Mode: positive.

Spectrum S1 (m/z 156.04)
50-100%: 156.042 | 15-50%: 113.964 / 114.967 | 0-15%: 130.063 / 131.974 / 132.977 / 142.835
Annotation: Likely inorganic or metal-containing ion. It comes off at 6.4 min.

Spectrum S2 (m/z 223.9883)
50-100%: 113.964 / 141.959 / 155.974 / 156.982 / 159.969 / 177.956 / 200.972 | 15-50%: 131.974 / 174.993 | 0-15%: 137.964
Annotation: Likely inorganic or metal-containing ion. It comes off at 6.7 min.

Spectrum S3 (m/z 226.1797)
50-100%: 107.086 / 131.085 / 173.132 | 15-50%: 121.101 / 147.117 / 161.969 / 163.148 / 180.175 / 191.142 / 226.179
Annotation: No annotation. It comes off at 6.9 min.

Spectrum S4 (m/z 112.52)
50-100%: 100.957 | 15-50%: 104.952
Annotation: Likely inorganic or metal-containing ion. A better scan would help confirm this. It comes off at 7.6 min.

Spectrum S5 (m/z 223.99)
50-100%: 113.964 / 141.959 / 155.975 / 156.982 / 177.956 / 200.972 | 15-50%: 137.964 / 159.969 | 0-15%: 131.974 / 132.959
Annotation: Likely inorganic or metal-containing ion. It comes off at 7.2 min.

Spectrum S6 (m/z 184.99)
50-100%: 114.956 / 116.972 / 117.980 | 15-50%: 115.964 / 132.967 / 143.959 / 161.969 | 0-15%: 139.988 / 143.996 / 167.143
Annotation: Likely inorganic or metal-containing ion. It comes off at 6.6 min.

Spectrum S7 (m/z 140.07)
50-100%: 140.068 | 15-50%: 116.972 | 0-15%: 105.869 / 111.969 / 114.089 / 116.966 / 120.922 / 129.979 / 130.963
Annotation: Likely inorganic or metal-containing ion. It comes off at 6.3 min.

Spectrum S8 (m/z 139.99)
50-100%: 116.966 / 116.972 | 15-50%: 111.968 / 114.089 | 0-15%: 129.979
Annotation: Likely inorganic or metal-containing ion. It comes off at 6.3 min.

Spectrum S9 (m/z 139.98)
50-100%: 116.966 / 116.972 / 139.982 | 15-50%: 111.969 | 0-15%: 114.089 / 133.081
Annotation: Likely inorganic or metal-containing ion. It comes off at 6.3 min.

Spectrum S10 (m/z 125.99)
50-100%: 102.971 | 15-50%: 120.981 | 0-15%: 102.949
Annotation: Likely inorganic or metal-containing ion. It comes off at 6.5 min.

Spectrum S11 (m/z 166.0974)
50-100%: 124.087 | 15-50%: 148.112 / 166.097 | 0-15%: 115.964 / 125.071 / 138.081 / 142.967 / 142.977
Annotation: No annotation. It comes off at 6.4 min.

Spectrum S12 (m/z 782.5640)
50-100%: 146.982 | 15-50%: 577.519 / 599.501 | 0-15%: 237.122 / 265.252 / 587.765
Annotation: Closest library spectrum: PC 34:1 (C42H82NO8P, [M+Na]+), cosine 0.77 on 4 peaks; too weak to name it. It comes off at 6.9 min.

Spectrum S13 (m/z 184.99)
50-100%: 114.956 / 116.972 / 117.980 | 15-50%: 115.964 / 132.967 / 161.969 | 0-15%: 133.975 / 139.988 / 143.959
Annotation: Likely inorganic or metal-containing ion. It comes off at 7.3 min.

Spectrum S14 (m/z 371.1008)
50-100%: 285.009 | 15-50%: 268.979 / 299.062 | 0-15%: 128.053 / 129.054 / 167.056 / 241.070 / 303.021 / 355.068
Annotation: Likely siloxane background ion. It comes off at 6.3 min.

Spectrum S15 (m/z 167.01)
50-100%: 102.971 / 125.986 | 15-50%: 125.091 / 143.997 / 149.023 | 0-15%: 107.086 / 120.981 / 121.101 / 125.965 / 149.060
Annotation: Probably not a sample metabolite as such: calcium adduct ion, CaC3H8N2O2Na+. It comes off at 6.6 min.

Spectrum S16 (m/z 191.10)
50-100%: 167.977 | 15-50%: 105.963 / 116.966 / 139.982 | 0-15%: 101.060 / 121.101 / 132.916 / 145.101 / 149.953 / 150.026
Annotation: Likely inorganic or metal-containing ion. It comes off at 6.2 min.

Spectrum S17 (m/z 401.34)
50-100%: 401.340 | 15-50%: 383.330 | 0-15%: 109.101 / 123.973 / 131.110 / 135.117 / 175.112 / 201.128 / 311.072 / 365.319
Annotation: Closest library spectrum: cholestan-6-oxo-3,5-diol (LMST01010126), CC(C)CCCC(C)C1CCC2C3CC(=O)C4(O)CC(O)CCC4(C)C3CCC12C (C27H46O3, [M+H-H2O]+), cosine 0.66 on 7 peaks; too weak to name it. It comes off at 7.4 min.

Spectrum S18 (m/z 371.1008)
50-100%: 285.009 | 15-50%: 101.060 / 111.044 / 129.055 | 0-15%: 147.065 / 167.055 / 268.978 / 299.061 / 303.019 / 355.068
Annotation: Likely siloxane background ion. It comes off at 7.5 min.

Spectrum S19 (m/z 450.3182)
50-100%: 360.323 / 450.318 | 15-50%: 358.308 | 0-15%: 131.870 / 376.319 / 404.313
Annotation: Unknown. It comes off at 6.3 min.

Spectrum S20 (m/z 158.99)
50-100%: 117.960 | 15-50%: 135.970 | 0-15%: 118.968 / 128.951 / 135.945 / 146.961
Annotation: Likely inorganic or metal-containing ion. It comes off at 7.5 min.

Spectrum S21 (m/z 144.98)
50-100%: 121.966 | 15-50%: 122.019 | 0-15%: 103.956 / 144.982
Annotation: Likely inorganic or metal-containing ion. A better scan would help confirm this. It comes off at 6.3 min.

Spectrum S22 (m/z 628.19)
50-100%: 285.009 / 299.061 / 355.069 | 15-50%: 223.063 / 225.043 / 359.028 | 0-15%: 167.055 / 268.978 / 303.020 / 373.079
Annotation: Likely siloxane background ion. It comes off at 7.5 min.

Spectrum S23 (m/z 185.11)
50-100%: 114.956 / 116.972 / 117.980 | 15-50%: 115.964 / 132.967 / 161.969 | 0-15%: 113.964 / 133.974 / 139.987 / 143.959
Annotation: Likely inorganic or metal-containing ion. It comes off at 7.3 min.

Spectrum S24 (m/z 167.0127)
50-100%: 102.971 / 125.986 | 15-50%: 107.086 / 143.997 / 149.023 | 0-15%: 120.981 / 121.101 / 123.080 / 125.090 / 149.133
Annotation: Likely metal adduct ion. It comes off at 6.0 min.

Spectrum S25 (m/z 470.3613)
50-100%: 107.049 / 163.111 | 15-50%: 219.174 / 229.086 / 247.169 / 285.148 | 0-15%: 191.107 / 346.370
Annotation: No confident match or formula. It comes off at 7.6 min.

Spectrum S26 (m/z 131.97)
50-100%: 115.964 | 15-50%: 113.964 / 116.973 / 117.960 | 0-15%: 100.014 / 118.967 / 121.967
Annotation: Likely inorganic or metal-containing ion. It comes off at 7.1 min.

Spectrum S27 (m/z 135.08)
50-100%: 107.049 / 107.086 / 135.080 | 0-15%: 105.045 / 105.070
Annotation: Unknown. It comes off at 6.2 min.

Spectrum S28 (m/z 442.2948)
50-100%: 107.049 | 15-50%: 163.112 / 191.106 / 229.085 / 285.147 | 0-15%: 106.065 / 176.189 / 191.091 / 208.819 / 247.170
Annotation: No annotation. It comes off at 6.9 min.

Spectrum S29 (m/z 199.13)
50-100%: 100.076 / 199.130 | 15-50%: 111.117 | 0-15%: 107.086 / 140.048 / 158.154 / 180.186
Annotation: No annotation. It comes off at 7.4 min.

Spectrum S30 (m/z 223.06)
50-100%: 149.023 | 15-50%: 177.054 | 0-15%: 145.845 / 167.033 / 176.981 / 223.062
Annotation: Not annotated. It comes off at 6.4 min.

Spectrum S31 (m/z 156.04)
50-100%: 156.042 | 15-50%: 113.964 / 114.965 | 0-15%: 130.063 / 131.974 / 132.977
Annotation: Likely inorganic or metal-containing ion. It comes off at 6.8 min.

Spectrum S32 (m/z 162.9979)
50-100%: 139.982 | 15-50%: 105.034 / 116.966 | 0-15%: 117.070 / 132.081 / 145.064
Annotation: Likely inorganic or metal-containing ion. It comes off at 6.2 min.

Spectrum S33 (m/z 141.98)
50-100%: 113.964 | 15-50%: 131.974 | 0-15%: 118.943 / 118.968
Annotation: Likely inorganic or metal-containing ion. It comes off at 6.7 min.

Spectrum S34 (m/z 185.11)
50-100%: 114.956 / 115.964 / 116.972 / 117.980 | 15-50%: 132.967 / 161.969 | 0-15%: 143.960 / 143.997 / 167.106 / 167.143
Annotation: Likely inorganic or metal-containing ion. It comes off at 6.1 min.

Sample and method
Acquired on: qExactive
Run type: blank
Method: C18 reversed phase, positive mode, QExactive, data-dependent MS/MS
Data set: Fermentation Festival Samples GNPS
MassIVE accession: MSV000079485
